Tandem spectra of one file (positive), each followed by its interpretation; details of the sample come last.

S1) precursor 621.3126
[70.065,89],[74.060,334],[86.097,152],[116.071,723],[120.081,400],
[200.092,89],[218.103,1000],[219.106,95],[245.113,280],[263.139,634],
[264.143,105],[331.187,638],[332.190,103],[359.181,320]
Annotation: Ion C30H45N4O10+, likely [M+H]+ of C30H44N4O10; structure open. It comes off at 2.9 min.
Peaks:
- 359.181 C16H27N2O7+
- 331.187 C15H27N2O6+
- 263.139 C14H19N2O3+
- 245.113 C10H17N2O5+
- 218.103 C9H16NO5+
- 200.092 C9H14NO4+
- 120.081 C8H10N+
- 116.071 C5H10NO2+
- 86.097 C5H12N+
- 74.060 C3H8NO+
- 70.065 C4H8N+

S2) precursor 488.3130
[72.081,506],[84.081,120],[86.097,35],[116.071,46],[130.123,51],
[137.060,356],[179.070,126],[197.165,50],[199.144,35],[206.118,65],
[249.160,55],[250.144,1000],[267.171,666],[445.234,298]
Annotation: Small ions: 130.123 C7H16NO+, 84.081 C5H10N+, 72.081 C4H10N+. Ranked ion formulas (unconfirmed): C27H42N3O5+ (score 0.10, explains 92%). It comes off at 2.9 min.

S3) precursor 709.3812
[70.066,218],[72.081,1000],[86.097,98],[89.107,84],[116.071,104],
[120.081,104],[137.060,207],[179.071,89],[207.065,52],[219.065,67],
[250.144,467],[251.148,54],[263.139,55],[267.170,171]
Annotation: Small ions: 120.081 C8H10N+, 116.071 C5H10NO2+, 89.107 C4H13N2+, 86.097 C5H12N+, 72.081 C4H10N+, 70.066 C4H8N+. Commonly read as 70.066 (proline immonium), though other structures fit. It comes off at 2.9 min.

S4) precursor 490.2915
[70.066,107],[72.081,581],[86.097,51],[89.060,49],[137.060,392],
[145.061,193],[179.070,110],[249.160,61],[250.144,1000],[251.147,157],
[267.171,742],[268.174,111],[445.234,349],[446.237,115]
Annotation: Tentative composition C26H40N3O6+. It comes off at 3.0 min.
Peaks:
- 445.234 C24H33N2O6+ (C2H7N lost)
- 267.171 C14H23N2O3+
- 250.144 C14H20NO3+
- 249.160 C14H21N2O2+
- 179.070 C10H11O3+
- 145.061 C5H9N2O3+
- 137.060 C8H9O2+
- 86.097 C5H12N+
- 72.081 C4H10N+
- 70.066 C4H8N+

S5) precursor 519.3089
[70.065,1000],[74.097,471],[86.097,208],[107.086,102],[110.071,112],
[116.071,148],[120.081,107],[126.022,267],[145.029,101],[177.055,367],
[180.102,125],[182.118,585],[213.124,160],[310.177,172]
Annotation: Ion C25H47N2O7S+, likely [M+NH4]+ of C25H43NO7S; structure open. It comes off at 2.9 min.
Peaks:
- 213.124 C10H17N2O3+
- 182.118 C10H16NO2+
- 180.102 C10H14NO2+
- 177.055 C10H9O3+
- 145.029 C9H5O2+
- 126.022 C2H8NO3S+
- 120.081 C8H10N+
- 116.071 C5H10NO2+
- 107.086 C8H11+
- 86.097 C5H12N+
- 74.097 C4H12N+
- 70.065 C4H8N+
Chance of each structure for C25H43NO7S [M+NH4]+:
- CC(CC(=O)NCCS(=O)(=O)O)C1CCC2C3C(O)C(O)C4CC(O)CCC4(C)C3CCC12C (in silico) 12%
- CC(CC(=O)NCCS(=O)(=O)O)C1CCC2C3C(O)CC4CC(O)CCC4(C)C3CC(O)C12C 5%
- not listed 83%

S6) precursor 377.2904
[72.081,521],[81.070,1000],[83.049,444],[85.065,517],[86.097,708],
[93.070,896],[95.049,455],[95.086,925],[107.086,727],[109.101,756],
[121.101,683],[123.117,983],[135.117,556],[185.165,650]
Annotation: Small ions: 135.117 C10H15+, 123.117 C9H15+, 109.101 C8H13+, 107.086 C8H11+, 95.086 C7H11+, 95.049 C6H7O+, 93.070 C7H9+, 86.097 C5H12N+, 85.065 C5H9O+, 83.049 C5H7O+, 81.070 C6H9+, 72.081 C4H10N+. Commonly read as 86.097 (leucine or isoleucine immonium), though other structures fit. It comes off at 2.8 min.

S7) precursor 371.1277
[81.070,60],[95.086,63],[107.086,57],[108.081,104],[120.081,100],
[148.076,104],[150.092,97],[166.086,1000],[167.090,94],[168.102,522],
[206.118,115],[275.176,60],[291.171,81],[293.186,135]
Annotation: Ranked ion formulas (unconfirmed): C16H23N2O6S+ (score 0.63, explains 90%). Top candidate: [M+H]+ of C16H22N2O6S. Under C16H23N2O6S+: main product ions: 291.171 C16H23N2O3+, 275.176 C16H23N2O2+, 206.118 C12H16NO2+, 168.102 C9H14NO2+, 166.086 C9H12NO2+, 150.092 C9H12NO+, 148.076 C9H10NO+, 120.081 C8H10N+, 108.081 C7H10N+, 107.086 C8H11+, 95.086 C7H11+, 81.070 C6H9+. It comes off at 2.8 min.

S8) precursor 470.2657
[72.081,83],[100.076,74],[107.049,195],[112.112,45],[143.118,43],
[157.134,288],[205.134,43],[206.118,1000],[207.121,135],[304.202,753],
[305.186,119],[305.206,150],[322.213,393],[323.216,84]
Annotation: Tentative composition C26H36N3O5+. It comes off at 2.9 min.
Peaks:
- 322.213 C17H28N3O3+
- 305.186 C17H25N2O3+
- 304.202 C17H26N3O2+
- 206.118 C12H16NO2+
- 205.134 C12H17N2O+
- 157.134 C8H17N2O+
- 143.118 C7H15N2O+
- 112.112 C7H14N+
- 107.049 C7H7O+
- 100.076 C5H10NO+
- 72.081 C4H10N+
Chance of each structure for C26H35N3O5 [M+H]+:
- O=CNCCCCN(CCCNC(=O)CCc1ccc(O)cc1)C(=O)CCc1ccc(O)cc1 (in silico) 13%
- not listed 87%

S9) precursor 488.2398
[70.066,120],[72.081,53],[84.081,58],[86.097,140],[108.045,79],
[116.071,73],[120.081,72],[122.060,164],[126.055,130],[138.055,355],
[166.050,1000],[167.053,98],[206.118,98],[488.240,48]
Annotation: Small ions: 138.055 C7H8NO2+, 126.055 C6H8NO2+, 122.060 C7H8NO+, 120.081 C8H10N+, 116.071 C5H10NO2+, 108.045 C6H6NO+, 86.097 C5H12N+, 84.081 C5H10N+, 72.081 C4H10N+, 70.066 C4H8N+. Ranked ion formulas (unconfirmed): C25H34N3O7+ (score 0.45, explains 100%). It comes off at 2.8 min.

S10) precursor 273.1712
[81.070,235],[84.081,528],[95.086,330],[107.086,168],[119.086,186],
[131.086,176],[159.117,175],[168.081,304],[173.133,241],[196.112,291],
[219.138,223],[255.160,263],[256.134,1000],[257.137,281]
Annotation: Losses from the precursor: H2O to 255.160, 3 H2O to 219.138. Small ions: 107.086 C8H11+, 95.086 C7H11+, 84.081 C5H10N+, 81.070 C6H9+. Commonly read as 84.081 (lysine or pipecolate immonium), though other structures fit. It comes off at 2.8 min.

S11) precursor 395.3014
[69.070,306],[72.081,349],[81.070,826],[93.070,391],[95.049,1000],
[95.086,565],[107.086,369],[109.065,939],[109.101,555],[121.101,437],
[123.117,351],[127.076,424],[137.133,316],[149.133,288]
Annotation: Small ions: 149.133 C11H17+, 137.133 C10H17+, 127.076 C7H11O2+, 123.117 C9H15+, 109.101 C8H13+, 109.065 C7H9O+, 107.086 C8H11+, 95.086 C7H11+, 95.049 C6H7O+, 93.070 C7H9+, 81.070 C6H9+, 72.081 C4H10N+, 69.070 C5H9+. It comes off at 2.8 min.

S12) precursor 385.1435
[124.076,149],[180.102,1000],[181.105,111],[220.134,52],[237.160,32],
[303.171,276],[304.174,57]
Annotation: Small ions: 124.076 C7H10NO+. Ranked ion formulas (unconfirmed): C17H25N2O6S+ (score 0.35, explains 78%). It comes off at 2.8 min.

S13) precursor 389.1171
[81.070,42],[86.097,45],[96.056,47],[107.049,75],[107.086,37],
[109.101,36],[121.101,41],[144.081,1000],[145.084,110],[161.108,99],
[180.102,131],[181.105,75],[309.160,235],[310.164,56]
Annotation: Ion C19H21N2O5S+, likely [M+H]+ of C19H20N2O5S; structure open. It comes off at 2.9 min.
Peaks:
- 309.160 C19H21N2O2+ (SO3 lost)
- 181.105 C11H17S+
- 180.102 C10H14NO2+
- 161.108 C10H13N2+
- 144.081 C10H10N+
- 107.049 C7H7O+
- 86.097 C5H12N+
- 81.070 C6H9+
Chance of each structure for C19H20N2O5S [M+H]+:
- O=C(CCc1ccc(OS(=O)(=O)O)cc1)NCCc1c[nH]c2ccccc12 (in silico) 22%
- not listed 78%

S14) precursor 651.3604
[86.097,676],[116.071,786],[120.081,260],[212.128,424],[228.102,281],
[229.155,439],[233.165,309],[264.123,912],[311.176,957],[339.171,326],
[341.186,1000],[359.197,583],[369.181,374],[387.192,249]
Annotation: Tentative composition C32H51N4O10+. It comes off at 3.0 min.
Peaks:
- 387.192 C21H27N2O5+
- 369.181 C21H25N2O4+
- 359.197 C20H27N2O4+
- 341.186 C20H25N2O3+
- 339.171 C20H23N2O3+
- 311.176 C19H23N2O2+
- 264.123 C14H18NO4+
- 233.165 C14H21N2O+
- 229.155 C11H21N2O3+
- 228.102 C14H14NO2+
- 212.128 C11H18NO3+
- 120.081 C8H10N+
- 116.071 C5H10NO2+
- 86.097 C5H12N+

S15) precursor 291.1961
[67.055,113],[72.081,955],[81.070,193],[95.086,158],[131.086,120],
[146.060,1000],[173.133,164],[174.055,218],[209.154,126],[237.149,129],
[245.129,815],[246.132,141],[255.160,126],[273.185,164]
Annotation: The ion is C18H27O3+. A better scan would help confirm this. Some main peaks are unassigned, so the spectrum may be mixed. It comes off at 2.9 min.

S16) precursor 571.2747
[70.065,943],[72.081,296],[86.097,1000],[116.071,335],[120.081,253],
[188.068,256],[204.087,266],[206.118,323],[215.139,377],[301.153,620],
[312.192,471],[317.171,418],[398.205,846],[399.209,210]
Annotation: Ion C27H40N4NaO8+, likely [M+Na]+ of C27H40N4O8; structure open. Another ion of the same compound would help confirm this. It comes off at 2.8 min.
Peaks:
- 398.205 C20H29N3NaO4+
- 317.171 C14H25N2O6+
- 312.192 C15H26N3O4+
- 301.153 C15H22N2NaO3+
- 215.139 C10H19N2O3+
- 206.118 C12H16NO2+
- 204.087 C8H14NO5+
- 188.068 C9H11NNaO2+
- 120.081 C8H10N+
- 116.071 C5H10NO2+
- 86.097 C5H12N+
- 72.081 C4H10N+
- 70.065 C4H8N+

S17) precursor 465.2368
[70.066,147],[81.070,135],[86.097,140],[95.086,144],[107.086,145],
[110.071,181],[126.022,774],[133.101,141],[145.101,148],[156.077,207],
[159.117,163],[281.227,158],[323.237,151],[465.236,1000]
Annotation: Ion C25H34N2NaO5+, likely [M+Na]+ of C25H34N2O5; structure open. Another ion of the same compound would help confirm this. It comes off at 2.9 min.
Peaks:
- 465.236 C25H34N2NaO5+ (precursor)
- 323.237 C23H31O+
- 281.227 C21H29+
- 159.117 C12H15+
- 145.101 C11H13+
- 133.101 C10H13+
- 107.086 C8H11+
- 95.086 C7H11+
- 86.097 C5H12N+
- 81.070 C6H9+
- 70.066 C4H8N+

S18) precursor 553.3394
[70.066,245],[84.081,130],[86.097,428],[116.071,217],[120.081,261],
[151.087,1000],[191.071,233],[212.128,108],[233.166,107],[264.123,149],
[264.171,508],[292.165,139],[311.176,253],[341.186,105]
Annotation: Ion C31H45N4O5+, likely [M+H]+ of C31H44N4O5; structure open. A better scan would help confirm this. It comes off at 2.8 min.
Peaks:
- 341.186 C20H25N2O3+
- 311.176 C19H23N2O2+
- 292.165 C15H22N3O3+
- 264.171 C14H22N3O2+
- 264.123 C14H18NO4+
- 233.166 C14H21N2O+
- 212.128 C11H18NO3+
- 191.071 C11H11O3+
- 151.087 C8H11N2O+
- 120.081 C8H10N+
- 116.071 C5H10NO2+
- 86.097 C5H12N+
- 84.081 C5H10N+
- 70.066 C4H8N+

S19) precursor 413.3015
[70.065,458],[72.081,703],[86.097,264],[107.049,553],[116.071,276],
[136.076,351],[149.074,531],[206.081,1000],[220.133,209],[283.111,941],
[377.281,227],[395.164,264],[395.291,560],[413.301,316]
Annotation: Ion C22H41N2O5+, likely [M+H]+ of C22H40N2O5; structure open. It comes off at 2.9 min.
Peaks:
- 413.301 C22H41N2O5+ (precursor)
- 395.291 C22H39N2O4+ (H2O lost)
- 377.281 C22H37N2O3+ (2 H2O lost)
- 220.133 C13H18NO2+
- 206.081 C11H12NO3+
- 136.076 C8H10NO+
- 116.071 C5H10NO2+
- 107.049 C7H7O+
- 86.097 C5H12N+
- 72.081 C4H10N+
- 70.065 C4H8N+

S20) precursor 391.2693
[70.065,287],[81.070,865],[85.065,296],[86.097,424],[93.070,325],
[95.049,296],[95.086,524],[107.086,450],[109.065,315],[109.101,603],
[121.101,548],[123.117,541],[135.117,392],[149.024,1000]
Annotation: Small ions: 135.117 C10H15+, 123.117 C9H15+, 109.101 C8H13+, 109.065 C7H9O+, 107.086 C8H11+, 95.086 C7H11+, 95.049 C6H7O+, 93.070 C7H9+, 86.097 C5H12N+, 85.065 C5H9O+, 81.070 C6H9+, 70.065 C4H8N+. Commonly read as 86.097 (leucine or isoleucine immonium), 70.065 (proline immonium), though other structures fit. It comes off at 2.8 min.

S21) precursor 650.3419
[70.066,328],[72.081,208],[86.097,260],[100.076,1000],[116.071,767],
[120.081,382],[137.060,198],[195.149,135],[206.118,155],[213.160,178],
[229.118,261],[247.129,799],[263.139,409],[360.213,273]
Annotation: Ion C31H48N5O10+, likely [M+H]+ of C31H47N5O10; structure open. It comes off at 2.8 min.
Peaks:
- 360.213 C16H30N3O6+
- 263.139 C14H19N2O3+
- 247.129 C10H19N2O5+
- 229.118 C10H17N2O4+
- 213.160 C11H21N2O2+
- 206.118 C12H16NO2+
- 195.149 C11H19N2O+
- 137.060 C8H9O2+
- 120.081 C8H10N+
- 116.071 C5H10NO2+
- 100.076 C5H10NO+
- 86.097 C5H12N+
- 72.081 C4H10N+
- 70.066 C4H8N+

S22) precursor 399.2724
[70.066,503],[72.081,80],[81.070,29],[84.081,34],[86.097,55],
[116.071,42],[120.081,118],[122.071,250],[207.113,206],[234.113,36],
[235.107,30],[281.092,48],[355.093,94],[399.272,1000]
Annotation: Small ions: 122.071 C6H8N3+, 120.081 C8H10N+, 116.071 C5H10NO2+, 86.097 C5H12N+, 84.081 C5H10N+, 81.070 C6H9+, 72.081 C4H10N+, 70.066 C4H8N+. Commonly read as 120.081 (phenylalanine immonium), 70.066 (proline immonium), though other structures fit. Ranked ion formulas (unconfirmed): C18H35N6O4+ (score 0.09, explains 79%). It comes off at 2.8 min.

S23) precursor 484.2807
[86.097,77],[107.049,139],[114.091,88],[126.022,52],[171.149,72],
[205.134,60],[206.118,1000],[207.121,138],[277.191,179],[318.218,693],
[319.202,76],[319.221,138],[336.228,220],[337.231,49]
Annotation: Tentatively CC(=O)NCCCCN(CCCNC(=O)CCc1ccc(O)cc1)C(=O)CCc1ccc(O)cc1 (C27H37N3O5, [M+H]+). It comes off at 2.9 min.
Peaks:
- 336.228 C18H30N3O3+
- 319.202 C18H27N2O3+
- 318.218 C18H28N3O2+
- 277.191 C16H25N2O2+
- 206.118 C12H16NO2+
- 205.134 C12H17N2O+
- 171.149 C9H19N2O+
- 114.091 C6H12NO+
- 107.049 C7H7O+
- 86.097 C5H12N+
Chance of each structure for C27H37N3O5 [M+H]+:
- CC(=O)NCCCCN(CCCNC(=O)CCc1ccc(O)cc1)C(=O)CCc1ccc(O)cc1 65%
- not listed 35%

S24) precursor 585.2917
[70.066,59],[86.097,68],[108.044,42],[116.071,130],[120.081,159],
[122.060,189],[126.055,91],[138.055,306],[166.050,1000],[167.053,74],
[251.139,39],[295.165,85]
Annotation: Small ions: 138.055 C7H8NO2+, 126.055 C6H8NO2+, 122.060 C7H8NO+, 120.081 C8H10N+, 116.071 C5H10NO2+, 86.097 C5H12N+, 70.066 C4H8N+. Commonly read as 120.081 (phenylalanine immonium), though other structures fit. It comes off at 2.9 min.

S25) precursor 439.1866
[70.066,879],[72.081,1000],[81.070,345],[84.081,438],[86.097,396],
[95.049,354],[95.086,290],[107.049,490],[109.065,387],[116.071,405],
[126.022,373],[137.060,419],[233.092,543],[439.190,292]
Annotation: Ion C24H27N2O6+, likely [M+H]+ of C24H26N2O6; structure open. A better scan would help confirm this. It comes off at 2.8 min.
Peaks:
- 439.190 C24H27N2O6+ (precursor)
- 233.092 C12H13N2O3+
- 137.060 C8H9O2+
- 116.071 C5H10NO2+
- 109.065 C7H9O+
- 107.049 C7H7O+
- 95.086 C7H11+
- 95.049 C6H7O+
- 86.097 C5H12N+
- 84.081 C5H10N+
- 81.070 C6H9+
- 72.081 C4H10N+
- 70.066 C4H8N+

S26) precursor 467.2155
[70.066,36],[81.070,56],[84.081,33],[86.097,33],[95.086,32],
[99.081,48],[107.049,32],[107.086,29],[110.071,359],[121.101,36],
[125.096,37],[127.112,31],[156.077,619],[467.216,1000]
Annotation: The ion is C24H32N2NaO6+. Another ion of the same compound would help confirm this. It comes off at 3.0 min.

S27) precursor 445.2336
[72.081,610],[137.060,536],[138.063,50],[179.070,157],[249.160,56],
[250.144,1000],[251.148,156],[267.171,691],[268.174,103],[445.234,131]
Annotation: Tentatively JBIR-94, COc1cc(CCC(=O)NCCCCNC(=O)CCc2ccc(O)c(OC)c2)ccc1O (C24H32N2O6, [M+H]+). Likely class: Phenols. It comes off at 2.9 min.
Peaks:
- 445.234 C24H33N2O6+ (precursor)
- 267.171 C14H23N2O3+
- 250.144 C14H20NO3+
- 249.160 C14H21N2O2+
- 179.070 C10H11O3+
- 137.060 C8H9O2+
- 72.081 C4H10N+
Chance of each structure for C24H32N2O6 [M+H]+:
- JBIR-94, COc1cc(CCC(=O)NCCCCNC(=O)CCc2ccc(O)c(OC)c2)ccc1O 70%
- not listed 30%

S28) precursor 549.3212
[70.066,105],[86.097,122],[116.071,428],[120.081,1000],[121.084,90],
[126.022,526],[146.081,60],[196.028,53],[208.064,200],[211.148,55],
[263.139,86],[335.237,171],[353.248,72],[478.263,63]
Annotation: Tentative composition C26H49N2O8S+. Another ion of the same compound would help confirm this. It comes off at 3.0 min.
Peaks:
- 478.263 C26H40NO5S+ (H9NO3 lost)
- 263.139 C14H19N2O3+
- 211.148 C16H19+
- 208.064 C7H14NO4S+
- 196.028 C5H10NO5S+
- 146.081 C6H12NO3+
- 126.022 C2H8NO3S+
- 120.081 C8H10N+
- 116.071 C5H10NO2+
- 86.097 C5H12N+
- 70.066 C4H8N+

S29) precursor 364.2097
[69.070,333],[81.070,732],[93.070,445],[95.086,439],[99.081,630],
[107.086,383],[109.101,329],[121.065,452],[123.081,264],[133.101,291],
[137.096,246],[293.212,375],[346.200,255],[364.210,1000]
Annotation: Ion C18H31NNaO5+, likely [M+Na]+ of C18H31NO5; structure open. A better scan would help confirm this. It comes off at 2.9 min.
Peaks:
- 364.210 C18H31NNaO5+ (precursor)
- 346.200 C18H29NNaO4+ (H2O lost)
- 293.212 C18H29O3+ (H2NNaO2 lost)
- 137.096 C9H13O+
- 133.101 C10H13+
- 123.081 C8H11O+
- 121.065 C8H9O+
- 109.101 C8H13+
- 107.086 C8H11+
- 99.081 C6H11O+
- 95.086 C7H11+
- 93.070 C7H9+
- 81.070 C6H9+
- 69.070 C5H9+

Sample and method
Source: Mus musculus
MS platform: Q Exactive
This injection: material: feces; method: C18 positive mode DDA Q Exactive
Title: Maternal Infant Mouse Antibiotics
